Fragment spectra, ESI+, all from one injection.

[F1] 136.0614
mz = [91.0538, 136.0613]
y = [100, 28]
Composition C5H6N5+; not identified further. Much of the strong signal is not assigned to this ion. It comes off at 2.6 min.

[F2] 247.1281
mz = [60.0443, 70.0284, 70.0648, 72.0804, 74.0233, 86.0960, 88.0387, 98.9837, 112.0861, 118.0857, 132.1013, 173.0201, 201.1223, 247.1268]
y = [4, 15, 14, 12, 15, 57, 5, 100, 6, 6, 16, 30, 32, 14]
C10H19N2O5+; most likely C10H18N2O5 as [M+H]+. No structure assigned. This scan alone may not settle the call. It comes off at 2.7 min.
Ranked candidates for C10H18N2O5 [M+H]+: Asp-Ile, CCC(C)C(NC(=O)C(N)CC(=O)O)C(=O)O: 8% | beta-Aspartylleucine, CC(C)CC(NC(=O)CC(N)C(=O)O)C(=O)O: 6% | aspartylleucine, CC(C)CC(NC(=O)C(N)CC(=O)O)C(=O)O: 6% | beta-Asp-Ile, CCC(C)C(NC(=O)CC(N)C(=O)O)C(=O)O: 6% | Leu-Asp, CC(C)CC(N)C(=O)NC(CC(=O)O)C(=O)O: 5% | not listed: 69%
Assigned peaks: 247.1268: C10H19N2O5+ (precursor) | 201.1223: C9H17N2O3+ | 132.1013: C6H14NO2+ | 118.0857: C5H12NO2+ | 88.0387: C3H6NO2+ | 86.0960: C5H12N+ | 74.0233: C2H4NO2+ | 72.0804: C4H10N+ | 70.0648: C4H8N+ | 70.0284: C3H4NO+

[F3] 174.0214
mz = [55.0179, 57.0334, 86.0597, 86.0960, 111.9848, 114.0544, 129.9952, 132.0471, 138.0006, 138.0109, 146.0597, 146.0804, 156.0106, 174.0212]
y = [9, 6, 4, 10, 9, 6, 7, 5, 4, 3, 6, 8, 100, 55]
Tentatively 2-(1-hydroxyethyl)-1,3-thiazole-4-carboxylic acid, CC(O)c1nc(C(=O)O)cs1 (C6H7NO3S, [M+H]+). Class: Azoles. It comes off at 2.4 min.
Ranked candidates for C6H7NO3S [M+H]+: 2-(1-hydroxyethyl)-1,3-thiazole-4-carboxylic acid, CC(O)c1nc(C(=O)O)cs1: 54% | not listed: 46%
Assigned peaks: 174.0212: C6H8NO3S+ (precursor) | 156.0106: C6H6NO2S+ | 138.0006: C6H4NOS+ | 129.9952: C4H4NO2S+ | 114.0544: C5H8NO2+ | 111.9848: C4H2NOS+ | 86.0597: C4H8NO+ | 57.0334: C3H5O+ | 55.0179: C3H3O+

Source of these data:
Sample origin: Mus musculus
Instrument: Q Exactive
Sample: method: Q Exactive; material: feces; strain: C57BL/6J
Project: Hyperglycemic Gut Antibiotic Resilience
Tags: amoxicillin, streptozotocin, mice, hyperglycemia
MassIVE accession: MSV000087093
